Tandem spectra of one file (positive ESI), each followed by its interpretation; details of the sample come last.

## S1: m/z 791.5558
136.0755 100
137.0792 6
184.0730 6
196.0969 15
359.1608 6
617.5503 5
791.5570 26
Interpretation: Composition C44H81NaO8P+; not identified further. Another ion of the same compound would help confirm this. Some main peaks are unassigned, so the spectrum may be mixed. Elutes at 1187 s.

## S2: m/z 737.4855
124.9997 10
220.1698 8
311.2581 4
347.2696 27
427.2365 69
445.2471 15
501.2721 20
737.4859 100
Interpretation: Formula candidates: C40H70N2O8P+ 0.09. Elutes at 1140 s.

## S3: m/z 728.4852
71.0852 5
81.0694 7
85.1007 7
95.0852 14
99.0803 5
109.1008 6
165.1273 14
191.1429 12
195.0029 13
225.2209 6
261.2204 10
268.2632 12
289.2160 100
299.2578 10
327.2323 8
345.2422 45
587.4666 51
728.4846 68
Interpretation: Neutral losses: C2H8NO4P to 587.4666. By mass alone: 109.1008 C8H13+, 95.0852 C7H11+, 85.1007 C6H13+, 81.0694 C6H9+, 71.0852 C5H11+. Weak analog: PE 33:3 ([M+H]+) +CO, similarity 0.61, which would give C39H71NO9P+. Elutes at 1048 s.

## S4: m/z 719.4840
69.0694 9 C5H9+
81.0694 23 C6H9+
83.0851 20 C6H11+
93.0696 9 C7H9+
95.0852 29 C7H11+
97.1007 19 C7H13+
109.1009 17 C8H13+
111.1164 11 C8H15+
121.1009 25
123.1167 12 C9H15+
135.1165 23
137.1319 9 C10H17+
149.1322 10 C11H17+
219.2102 10 C16H27+
237.2211 20 C16H29O+
311.2578 19 C19H35O3+
547.4718 100 C35H63O4+ (loss of C3H9O6P)
576.5063 18
Interpretation: Ion formula probably C38H72O10P+. Elutes at 1068 s.

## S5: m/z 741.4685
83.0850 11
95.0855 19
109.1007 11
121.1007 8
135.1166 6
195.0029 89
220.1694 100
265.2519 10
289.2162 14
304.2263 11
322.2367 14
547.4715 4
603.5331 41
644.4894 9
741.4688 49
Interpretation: Composition C40H70O10P+; not identified further. This scan alone may not settle the call. Some main peaks are unassigned, so the spectrum may be mixed. Elutes at 1059 s.

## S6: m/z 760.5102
86.0961 5 C5H12N+
184.0732 100 C5H15NO4P+
261.2205 7 C18H29O+
289.2166 22 C19H29O2+
307.2276 19 C19H31O3+
345.2416 5 C22H33O3+
601.4817 6 C38H65O5+ (loss of C2H10NO5P)
619.4948 7 C38H67O6+ (loss of C2H8NO4P)
742.5017 16 C40H73NO9P+ (loss of H2O)
758.5675 18
760.5100 18 C40H75NO10P+ (precursor)
Interpretation: Ion formula probably C40H75NO10P+. Class: Glycerophospholipids. (p = 0.81). Elutes at 1068 s.

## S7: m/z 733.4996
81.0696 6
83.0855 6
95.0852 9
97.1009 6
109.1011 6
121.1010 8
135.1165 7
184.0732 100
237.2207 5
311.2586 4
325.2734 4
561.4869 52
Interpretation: By mass alone: 109.1011 C8H13+, 97.1009 C7H13+, 95.0852 C7H11+, 83.0855 C6H11+, 81.0696 C6H9+. Formula candidates: C39H74O10P+ 0.24. Elutes at 1106 s.

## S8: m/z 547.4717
69.0696 10 C5H9+
81.0694 25 C6H9+
83.0850 18 C6H11+
93.0697 17 C7H9+
95.0851 28 C7H11+
97.1008 13 C7H13+
107.0853 12 C8H11+
109.1009 10 C8H13+
121.1011 19
123.1164 5 C9H15+
135.1165 16
137.1326 4 C10H17+
149.1323 5 C11H17+
163.1478 2 C12H19+
237.2215 5 C16H29O+
547.4714 100 C35H63O4+ (precursor)
Interpretation: Ion formula probably C35H63O4+. Elutes at 1069 s.

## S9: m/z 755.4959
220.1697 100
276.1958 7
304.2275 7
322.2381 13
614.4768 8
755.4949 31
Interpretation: Formula candidates: C40H72N2O9P+ 0.09. Elutes at 1037 s.

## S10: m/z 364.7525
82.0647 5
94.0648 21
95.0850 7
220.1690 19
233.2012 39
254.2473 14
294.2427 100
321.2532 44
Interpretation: By mass alone: 95.0850 C7H11+, 94.0648 C6H8N+. Elutes at 1199 s.

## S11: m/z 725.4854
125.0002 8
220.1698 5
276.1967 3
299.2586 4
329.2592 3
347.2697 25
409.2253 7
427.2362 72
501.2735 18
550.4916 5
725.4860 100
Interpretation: Formula candidates: C39H70N2O8P+ 0.12. Elutes at 1174 s.

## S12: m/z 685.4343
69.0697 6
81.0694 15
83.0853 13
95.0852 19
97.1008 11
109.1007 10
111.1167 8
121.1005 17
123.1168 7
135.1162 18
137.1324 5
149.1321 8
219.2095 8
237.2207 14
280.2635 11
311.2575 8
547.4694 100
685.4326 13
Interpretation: Ion formula probably C42H63NaO4P+. Another ion of the same compound would help confirm this. Elutes at 1400 s.

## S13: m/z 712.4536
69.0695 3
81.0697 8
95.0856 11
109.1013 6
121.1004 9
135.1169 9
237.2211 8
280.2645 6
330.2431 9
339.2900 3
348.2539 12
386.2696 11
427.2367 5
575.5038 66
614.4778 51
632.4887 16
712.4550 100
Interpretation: Neutral losses: HPO3 to 632.4887, H3PO4 to 614.4778. By mass alone: 109.1013 C8H13+, 95.0856 C7H11+, 81.0697 C6H9+. Formula candidates: C38H67NO9P+ 0.29. Elutes at 1094 s.

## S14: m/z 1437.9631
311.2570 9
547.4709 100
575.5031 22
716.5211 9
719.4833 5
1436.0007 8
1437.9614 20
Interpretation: Composition C76H143O20P2+; not identified further. Another ion of the same compound would help confirm this. Some main peaks are unassigned, so the spectrum may be mixed. Elutes at 1066 s.

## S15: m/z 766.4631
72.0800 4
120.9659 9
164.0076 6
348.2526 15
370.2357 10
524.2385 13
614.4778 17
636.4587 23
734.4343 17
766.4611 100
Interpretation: Neutral losses: CH4O to 734.4343. By mass alone: 72.0800 C4H10N+. Elutes at 1031 s.

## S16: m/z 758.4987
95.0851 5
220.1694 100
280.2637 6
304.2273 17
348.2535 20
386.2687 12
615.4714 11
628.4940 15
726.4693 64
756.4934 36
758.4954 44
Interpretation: Neutral losses: CH4O to 726.4693. By mass alone: 95.0851 C7H11+. Elutes at 1049 s.

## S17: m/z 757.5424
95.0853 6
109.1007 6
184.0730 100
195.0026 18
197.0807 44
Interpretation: By mass alone: 109.1007 C8H13+, 95.0853 C7H11+. Elutes at 1343 s.

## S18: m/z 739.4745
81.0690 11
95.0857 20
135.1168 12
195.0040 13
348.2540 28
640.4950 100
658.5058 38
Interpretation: By mass alone: 95.0857 C7H11+, 81.0690 C6H9+. Elutes at 1120 s.

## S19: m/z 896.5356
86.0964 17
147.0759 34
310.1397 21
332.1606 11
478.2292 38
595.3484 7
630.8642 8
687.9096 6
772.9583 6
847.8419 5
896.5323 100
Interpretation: By mass alone: 147.0759 C5H11N2O3+, 86.0964 C5H12N+. Elutes at 1161 s.

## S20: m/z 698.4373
246.1859 3 C16H24NO+
348.2520 10
427.2354 5
600.4619 46 C35H63NNaO5+ (loss of H3PO4)
618.4734 15 C35H65NNaO6+ (loss of HPO3)
698.4381 100 C35H66NNaO9P+ (precursor)
Interpretation: A weak lead: PS O-29:2, C35H66NO9P, [M+Na]+. (p = 0.53). Elutes at 1059 s.

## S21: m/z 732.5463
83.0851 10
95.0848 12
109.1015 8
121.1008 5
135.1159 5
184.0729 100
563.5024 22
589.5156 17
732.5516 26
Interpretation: By mass alone: 109.1015 C8H13+, 95.0848 C7H11+, 83.0851 C6H11+. Elutes at 1242 s.

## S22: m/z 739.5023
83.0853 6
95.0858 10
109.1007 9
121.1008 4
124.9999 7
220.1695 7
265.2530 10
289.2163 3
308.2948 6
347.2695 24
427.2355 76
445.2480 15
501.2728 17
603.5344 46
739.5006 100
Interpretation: By mass alone: 109.1007 C8H13+, 95.0858 C7H11+, 83.0853 C6H11+. Formula candidates: C40H72N2O8P+ 0.11. Elutes at 1211 s.

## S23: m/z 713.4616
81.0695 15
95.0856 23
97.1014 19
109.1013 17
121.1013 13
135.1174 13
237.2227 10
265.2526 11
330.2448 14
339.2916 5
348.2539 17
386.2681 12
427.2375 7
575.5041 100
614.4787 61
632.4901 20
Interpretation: By mass alone: 109.1013 C8H13+, 97.1014 C7H13+, 95.0856 C7H11+, 81.0695 C6H9+. Elutes at 1098 s.

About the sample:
Organism or sample type: Alteromonas
Acquired on: impact II
Preparation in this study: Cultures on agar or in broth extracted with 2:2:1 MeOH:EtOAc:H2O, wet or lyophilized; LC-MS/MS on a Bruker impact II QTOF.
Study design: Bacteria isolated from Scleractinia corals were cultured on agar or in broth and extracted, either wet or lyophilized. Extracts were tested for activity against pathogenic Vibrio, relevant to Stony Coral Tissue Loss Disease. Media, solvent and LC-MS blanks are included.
Run details: strain: Cnat-3-28; extract: Lyophilized; medium: agar
Dataset: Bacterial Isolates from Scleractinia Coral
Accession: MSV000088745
